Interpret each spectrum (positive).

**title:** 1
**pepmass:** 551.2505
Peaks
- 113.9679=9
- 115.0382=9 (C5H7O3+)
- 149.0193=9
- 231.0193=12
- 249.0080=35 (C8H9O7S+)
- 325.2344=100
- 326.2337=13
- 327.2307=10
- 341.0570=12
- 366.1570=9
- 367.2317=14
- 405.0081=9
- 418.0295=12
- 419.2756=9
Call: Probably SQMG 14:0, C23H44O11S, as [M+Na]+. Observed at 346 s.

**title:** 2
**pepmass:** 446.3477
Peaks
- 118.0469=4
- 144.1000=7 (C7H14NO2+)
- 173.0796=4 (C8H13O4+)
- 211.2021=3
- 225.1132=4 (C12H17O4+)
- 227.0613=4
- 229.1624=3
- 230.2151=3
- 236.1480=77 (C10H22NO5+)
- 287.2649=5
- 300.3431=4
- 428.3274=4
- 429.3364=5
- 446.3475=100 (C24H48NO6+ precursor)
Call: Ion formula probably C24H48NO6+. Observed at 354 s.

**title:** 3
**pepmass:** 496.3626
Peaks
- 100.1113=6 (C6H14N+)
- 118.0470=6
- 162.1147=7
- 187.1123=6 (C13H15O+)
- 188.9106=6
- 206.0938=7
- 236.1487=100 (C10H22NO5+)
- 236.1804=8
- 237.1525=19
- 263.0879=6 (C14H15O5+)
- 277.1220=6
- 290.1393=6
- 478.3481=8 (C28H48NO5+)
- 496.3616=71 (C28H50NO6+ precursor)
Call: Ion formula probably C28H50NO6+. Observed at 358 s.

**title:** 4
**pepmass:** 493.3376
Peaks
- 95.0854=13 (C7H11+)
- 95.1034=12
- 137.1303=17 (C10H17+)
- 220.9363=12
- 221.2224=13
- 239.2390=65 (C16H31O+)
- 240.2443=24
- 257.2475=34 (C16H33O2+)
- 263.0175=13
- 313.2728=100 (C19H37O3+)
- 314.2796=36
- 331.2872=19 (C19H39O4+)
- 339.2475=14
- 455.3225=12 (C22H47O9+)
Call: A weak lead: MGMG 16:0, C25H48O9, [M+H]+. Observed at 398 s.

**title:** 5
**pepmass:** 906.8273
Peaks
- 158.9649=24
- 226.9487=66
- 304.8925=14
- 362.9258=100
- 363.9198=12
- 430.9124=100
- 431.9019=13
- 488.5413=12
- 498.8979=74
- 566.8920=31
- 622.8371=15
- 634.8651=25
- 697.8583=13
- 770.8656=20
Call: Probably not a sample metabolite as such: salt cluster ion, C13H13O26Na14+. A better scan would help confirm this. Observed at 794 s.

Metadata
Species named by the depositors: Scleractinia
Instrument: maXis
Preparation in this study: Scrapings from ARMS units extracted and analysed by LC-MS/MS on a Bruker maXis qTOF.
Material: ARMS unit scrapings
Method: maXis qTOF LC-MS
Setting: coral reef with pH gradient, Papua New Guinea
Title: Papua New Guinea pH gradient ARMS
